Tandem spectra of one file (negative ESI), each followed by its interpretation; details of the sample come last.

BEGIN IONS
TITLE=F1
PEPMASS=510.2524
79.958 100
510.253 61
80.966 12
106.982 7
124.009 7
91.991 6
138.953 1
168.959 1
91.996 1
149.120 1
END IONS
Best ion formula, uncertain: C26H40NO7S-. Class: Steroids and steroid derivatives. Retention 2.5 min. Collision energy 53.
Annotated peaks: 80.966 HO3S-; 510.253 precursor

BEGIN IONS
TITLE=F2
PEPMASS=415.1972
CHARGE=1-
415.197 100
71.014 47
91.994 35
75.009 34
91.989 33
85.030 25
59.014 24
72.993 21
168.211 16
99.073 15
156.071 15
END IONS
C20H31O9-; most likely C20H32O9 as [M-H]-. No structure assigned. Retention 2.5 min. Collision energy 53.
Annotated peaks: 59.014 C2H3O2-; 71.014 C3H3O2-; 72.993 C2HO3-; 75.009 C2H3O3-; 85.030 C4H5O2-; 415.197 precursor

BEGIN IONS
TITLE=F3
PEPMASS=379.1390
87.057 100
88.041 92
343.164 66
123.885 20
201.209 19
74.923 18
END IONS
[M+Cl]- of C14H24N4O6; a weak lead is CC(=O)NC(C)C(=O)NC(C)C(=O)NC(C)C(=O)NC(C)C(=O)O or something close to it. Another ion of the same compound would help confirm this. Retention 2.5 min. Collision energy 53.
Annotated peaks: 87.057 C3H7N2O-; 88.041 C3H6NO2-; 343.164 C14H23N4O6- (loss of HCl)

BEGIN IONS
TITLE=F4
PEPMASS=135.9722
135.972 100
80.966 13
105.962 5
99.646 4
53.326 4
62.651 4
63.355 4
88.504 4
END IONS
Reads as inorganic or metal-containing ion. A better scan would help confirm this. Retention 2.5 min. Collision energy 53.

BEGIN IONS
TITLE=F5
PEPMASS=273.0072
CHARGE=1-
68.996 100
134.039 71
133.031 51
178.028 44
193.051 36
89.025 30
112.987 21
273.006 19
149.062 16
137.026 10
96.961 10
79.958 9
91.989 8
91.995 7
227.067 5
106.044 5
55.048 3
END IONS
C10H9O7S-; most likely C10H10O7S as [M-H]-. No structure assigned. Retention 2.6 min. Collision energy 53.

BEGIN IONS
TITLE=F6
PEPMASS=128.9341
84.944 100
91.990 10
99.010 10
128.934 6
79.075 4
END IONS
Reads as inorganic or metal-containing ion. A better scan would help confirm this. Retention 2.6 min. Collision energy 53.

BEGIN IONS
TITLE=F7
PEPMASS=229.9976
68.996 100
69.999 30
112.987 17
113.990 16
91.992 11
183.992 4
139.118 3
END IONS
The ion is C4H3F6O4-. The selected precursor is its M+1 isotope peak. Retention 2.6 min. Collision energy 53.

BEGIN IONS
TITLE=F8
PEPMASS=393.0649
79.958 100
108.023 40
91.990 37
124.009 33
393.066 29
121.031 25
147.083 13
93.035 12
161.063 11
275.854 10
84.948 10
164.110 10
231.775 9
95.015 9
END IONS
C18H17O8S-; most likely C18H18O8S as [M-H]-. No structure assigned. Retention 2.6 min. Collision energy 53.
Ranked candidates for C18H18O8S [M-H]-: 0.09 O=C1OCC(Cc2cccc(O)c2)C1Cc1cc(O)ccc1OS(=O)(=O)O (in silico); 0.03 O=C1OCC(Cc2cc(O)ccc2OS(=O)(=O)O)C1Cc1cccc(O)c1 (in silico); 0.88 something else
Annotated peaks: 93.035 C6H5O-; 95.015 C5H3O2-; 393.066 precursor

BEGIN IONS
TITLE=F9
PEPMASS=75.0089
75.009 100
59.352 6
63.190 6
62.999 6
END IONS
The ion is C2H3O3-. A better scan would help confirm this. Retention 2.6 min. Collision energy 53.

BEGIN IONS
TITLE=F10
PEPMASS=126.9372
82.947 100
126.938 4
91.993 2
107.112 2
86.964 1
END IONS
Reads as inorganic or metal-containing ion. Retention 2.6 min. Collision energy 53.

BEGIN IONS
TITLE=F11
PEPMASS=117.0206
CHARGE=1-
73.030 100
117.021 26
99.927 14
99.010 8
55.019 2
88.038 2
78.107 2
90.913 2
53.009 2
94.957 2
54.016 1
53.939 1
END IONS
Neutral losses: CO2 to 73.030. Small ions: 73.030 C3H5O2-. No confident formula. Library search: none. Retention 2.6 min. Collision energy 53.

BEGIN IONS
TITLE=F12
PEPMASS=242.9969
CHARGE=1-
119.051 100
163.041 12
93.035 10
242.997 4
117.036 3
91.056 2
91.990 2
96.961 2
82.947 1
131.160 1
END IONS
C9H7O6S-; most likely C9H8O6S as [M-H]-. No structure assigned. Retention 2.6 min. Collision energy 53.

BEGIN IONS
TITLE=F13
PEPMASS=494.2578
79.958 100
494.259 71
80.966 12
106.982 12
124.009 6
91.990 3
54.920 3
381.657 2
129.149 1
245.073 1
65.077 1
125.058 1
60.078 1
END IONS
C26H40NO6S-; most likely C26H41NO6S as [M-H]-. No structure assigned. Class: Steroids and steroid derivatives. Retention 2.6 min. Collision energy 53.
Ranked candidates for C26H41NO6S [M-H]-: 0.06 CC(=CCC(=O)NCCS(=O)(=O)O)C1CCC2C3C(O)CC4CC(=O)CCC4(C)C3CCC12C; 0.04 CC(CCC(=O)NCCS(=O)(=O)O)C1CCC2C3C=CC4CC(=O)CCC4(C)C3CC(O)C12C (in silico); 0.90 something else
Annotated peaks: 80.966 HO3S-; 494.259 precursor

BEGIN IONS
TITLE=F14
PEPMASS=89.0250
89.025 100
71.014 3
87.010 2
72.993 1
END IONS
C3H5O3-; most likely C3H6O3 as [M-H]-. No structure assigned. Retention 2.7 min. Collision energy 53.
Ranked candidates for C3H6O3 [M-H]-: 0.24 Lactic acid, CC(O)C(=O)O; 0.08 1,1-dihydroxypropan-2-one, CC(=O)C(O)O; 0.06 Dihydroxyacetone, O=C(CO)CO; 0.05 prop-2-ene-1,1,2-triol, C=C(O)C(O)O; 0.04 3,3-dihydroxypropanal, O=CCC(O)O; 0.53 something else
Annotated peaks: 71.014 C3H3O2- (loss of H2O); 72.993 C2HO3- (loss of CH4); 89.025 precursor

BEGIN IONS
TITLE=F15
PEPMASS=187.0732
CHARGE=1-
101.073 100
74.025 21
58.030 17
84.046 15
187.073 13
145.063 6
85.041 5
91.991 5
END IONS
Neutral losses: C3H2O3 to 101.073, C5H7NO3 to 58.030. Small ions: 74.025 C2H4NO2-, 58.030 C2H4NO-. Often a marker: 74.025 (glycinate); isomers are possible. No confident formula. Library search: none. Retention 2.7 min. Collision energy 53.

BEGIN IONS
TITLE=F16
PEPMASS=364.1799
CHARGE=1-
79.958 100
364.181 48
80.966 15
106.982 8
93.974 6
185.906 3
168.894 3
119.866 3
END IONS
Best ion formula, uncertain: C16H30NO6S-. Retention 2.7 min. Collision energy 53.
Ranked candidates for C16H31NO6S [M-H]-: 0.10 O=C(O)CCCCCCCCCCCCC(=O)NCCS(=O)(=O)O (in silico); 0.90 something else
Annotated peaks: 80.966 HO3S-; 364.181 precursor

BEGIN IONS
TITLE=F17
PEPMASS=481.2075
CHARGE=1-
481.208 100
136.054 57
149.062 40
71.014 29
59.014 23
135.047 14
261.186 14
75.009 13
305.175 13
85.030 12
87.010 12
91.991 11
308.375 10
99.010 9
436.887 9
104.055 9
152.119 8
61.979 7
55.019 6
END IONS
C24H33O10-; most likely C24H34O10 as [M-H]-. No structure assigned. Retention 2.8 min. Collision energy 53.

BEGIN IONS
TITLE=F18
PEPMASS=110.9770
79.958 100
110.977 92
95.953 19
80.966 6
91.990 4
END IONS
Reads as inorganic or metal-containing ion. Retention 2.9 min. Collision energy 53.

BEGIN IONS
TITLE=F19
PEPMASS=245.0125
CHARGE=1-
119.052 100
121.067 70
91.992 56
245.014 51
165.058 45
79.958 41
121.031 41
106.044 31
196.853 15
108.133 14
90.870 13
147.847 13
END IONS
The ion is C9H9O6S-. Much of the strong signal is not assigned to this ion. Retention 2.9 min. Collision energy 53.

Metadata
Instrument: Thermo Q Exactive Orbitrap
Study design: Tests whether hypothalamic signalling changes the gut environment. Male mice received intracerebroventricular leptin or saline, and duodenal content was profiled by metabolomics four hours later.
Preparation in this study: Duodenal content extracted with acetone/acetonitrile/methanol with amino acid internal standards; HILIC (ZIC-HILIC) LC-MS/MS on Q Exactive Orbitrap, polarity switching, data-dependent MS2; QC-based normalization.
Run type: pooled QC
Sample: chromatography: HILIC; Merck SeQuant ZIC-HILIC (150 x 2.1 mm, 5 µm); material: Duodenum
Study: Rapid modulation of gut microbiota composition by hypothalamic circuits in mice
